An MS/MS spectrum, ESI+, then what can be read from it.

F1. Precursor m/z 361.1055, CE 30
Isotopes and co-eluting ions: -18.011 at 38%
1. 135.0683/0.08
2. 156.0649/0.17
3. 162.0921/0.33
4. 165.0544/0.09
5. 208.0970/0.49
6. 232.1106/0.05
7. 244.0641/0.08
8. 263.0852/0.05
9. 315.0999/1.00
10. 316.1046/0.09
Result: Ion C14H21N2O7S+, likely [M+H]+ of C14H20N2O7S; structure open. Retention 149 s.

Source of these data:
Source: Homo sapiens
Mass spectrometer: Agilent 6545 QTOF
Material: breast cancer cells
Genotype: control (empty vector)
Extract: 80% methanol
Strain: MDA-MB-231
Run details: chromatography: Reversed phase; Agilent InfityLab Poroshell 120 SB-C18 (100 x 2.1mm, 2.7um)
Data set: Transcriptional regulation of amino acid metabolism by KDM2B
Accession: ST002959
